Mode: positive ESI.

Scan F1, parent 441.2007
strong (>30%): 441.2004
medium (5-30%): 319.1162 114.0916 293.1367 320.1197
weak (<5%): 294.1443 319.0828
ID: C23H26N6NaO2+; most likely C23H26N6O2 as [M+Na]+. No structure assigned. Class: Benzene and substituted derivatives. Another ion of the same compound would help confirm this. Confidence 0.81. Elutes at 2.3 min.
Annotated peaks: 441.2004 C23H26N6NaO2+ (precursor) | 294.1443 C17H21NNaO2+ (loss of C6H5N5) | 293.1367 C15H18N4NaO+ (loss of C8H8N2O) | 114.0916 C6H12NO+

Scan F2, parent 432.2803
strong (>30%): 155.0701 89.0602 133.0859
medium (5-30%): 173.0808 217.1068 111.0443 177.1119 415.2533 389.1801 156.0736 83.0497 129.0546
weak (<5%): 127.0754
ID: [M+NH4]+ of C18H38O10; best candidate, uncertain: Nonaethylene glycol, OCCOCCOCCOCCOCCOCCOCCOCCOCCO. Confidence 0.59. Elutes at 2.2 min.
Ranked candidates for C18H38O10 [M+NH4]+: 59% Nonaethylene glycol, OCCOCCOCCOCCOCCOCCOCCOCCOCCO | 41% other
Annotated peaks: 415.2533 C18H39O10+ (loss of NH3) | 217.1068 C10H17O5+ | 177.1119 C8H17O4+ | 173.0808 C8H13O4+ | 133.0859 C6H13O3+ | 129.0546 C6H9O3+ | 127.0754 C7H11O2+ | 111.0443 C6H7O2+ | 89.0602 C4H9O2+ | 83.0497 C5H7O+

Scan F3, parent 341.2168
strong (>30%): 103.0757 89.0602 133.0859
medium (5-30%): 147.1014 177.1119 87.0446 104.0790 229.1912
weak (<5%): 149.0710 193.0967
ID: [M+H]+ of C15H32O8; a weak lead is COCCOCCOCCOCCOCCOCCOCCO or something close to it. Class: Organooxygen compounds. Confidence 0.52. Elutes at 2.3 min.
Ranked candidates for C15H32O8 [M+H]+: 41% COCCOCCOCCOCCOCCOCCOCCO | 59% other
Annotated peaks: 177.1119 C8H17O4+ (loss of C7H16O4) | 147.1014 C7H15O3+ (loss of C8H18O5) | 133.0859 C6H13O3+ | 103.0757 C5H11O2+ | 89.0602 C4H9O2+ | 87.0446 C4H7O2+

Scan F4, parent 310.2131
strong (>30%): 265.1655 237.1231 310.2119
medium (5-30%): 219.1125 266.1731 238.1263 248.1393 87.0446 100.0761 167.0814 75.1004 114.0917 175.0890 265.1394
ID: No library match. Formula candidates: C16H28N3O3+, score 0.32. By mass alone: 87.0446 C4H7O2+. Elutes at 2.2 min.

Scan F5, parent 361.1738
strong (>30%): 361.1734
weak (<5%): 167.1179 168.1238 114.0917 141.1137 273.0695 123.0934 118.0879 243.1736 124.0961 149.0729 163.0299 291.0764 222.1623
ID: C17H26N2NaO5+; most likely C17H26N2O5 as [M+Na]+. No structure assigned. Another ion of the same compound would help confirm this. Confidence 0.74. Elutes at 2.2 min.
Annotated peaks: 361.1734 C17H26N2NaO5+ (precursor) | 167.1179 C9H15N2O+ (loss of C8H11NaO4) | 149.0729 C8H9N2O+ | 123.0934 C7H11N2+ | 118.0879 C5H12NO2+ | 114.0917 C6H12NO+

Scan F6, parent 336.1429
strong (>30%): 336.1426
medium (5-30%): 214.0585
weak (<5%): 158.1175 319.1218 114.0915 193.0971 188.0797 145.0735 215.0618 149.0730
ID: C16H19N5NaO2+; most likely C16H19N5O2 as [M+Na]+. No structure assigned. Confidence 0.88. Elutes at 2.2 min.
Annotated peaks: 336.1426 C16H19N5NaO2+ (precursor) | 214.0585 C9H9N3NaO2+ (loss of C7H10N2) | 188.0797 C8H11N3NaO+ (loss of C8H8N2O) | 158.1175 C8H16NO2+ (loss of C8H3N4Na) | 149.0730 C8H9N2O+ (loss of C8H10N3NaO) | 114.0915 C6H12NO+

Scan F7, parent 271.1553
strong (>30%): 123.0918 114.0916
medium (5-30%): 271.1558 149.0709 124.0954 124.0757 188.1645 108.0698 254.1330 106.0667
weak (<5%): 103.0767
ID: C15H19N4O+; most likely C15H18N4O as [M+H]+. No structure assigned. Confidence 0.80. Elutes at 2.2 min.
Ranked candidates for C15H18N4O [M+H]+: 16% 1,3-bis(3-amino-4-methylphenyl)urea, Cc1ccc(NC(=O)Nc2ccc(C)c(N)c2)cc1N | 14% 1,3-bis(5-amino-2-methylphenyl)urea, Cc1ccc(N)cc1NC(=O)Nc1cc(N)ccc1C | 70% other
Annotated peaks: 271.1558 C15H19N4O+ (precursor) | 149.0709 C8H9N2O+ (loss of C7H10N2) | 124.0757 C7H10NO+ (loss of C8H9N3) | 123.0918 C7H11N2+ (loss of C8H8N2O) | 114.0916 C6H12NO+ (loss of C9H7N3) | 106.0667 C7H8N+ (loss of C8H11N3O)

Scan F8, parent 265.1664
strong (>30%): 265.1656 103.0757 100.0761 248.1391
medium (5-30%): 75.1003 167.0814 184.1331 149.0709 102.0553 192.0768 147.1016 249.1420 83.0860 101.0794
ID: Tentative composition C13H21N4O2+. A better scan would help confirm this. Confidence 0.76. Elutes at 2.2 min.
Annotated peaks: 265.1656 C13H21N4O2+ (precursor) | 248.1391 C13H18N3O2+ (loss of NH3) | 192.0768 C9H10N3O2+ (loss of C4H11N) | 184.1331 C10H18NO2+ (loss of C3H3N3) | 167.0814 C8H11N2O2+ (loss of C5H10N2) | 149.0709 C8H9N2O+ (loss of C5H12N2O) | 103.0757 C5H11O2+ (loss of C8H10N4) | 102.0553 C4H8NO2+ (loss of C9H13N3) | 100.0761 C5H10NO+ (loss of C8H11N3O) | 83.0860 C6H11+ (loss of C7H10N4O2)

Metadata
Sample origin: Homo sapiens
Mass spectrometer: Q Exactive
Preparation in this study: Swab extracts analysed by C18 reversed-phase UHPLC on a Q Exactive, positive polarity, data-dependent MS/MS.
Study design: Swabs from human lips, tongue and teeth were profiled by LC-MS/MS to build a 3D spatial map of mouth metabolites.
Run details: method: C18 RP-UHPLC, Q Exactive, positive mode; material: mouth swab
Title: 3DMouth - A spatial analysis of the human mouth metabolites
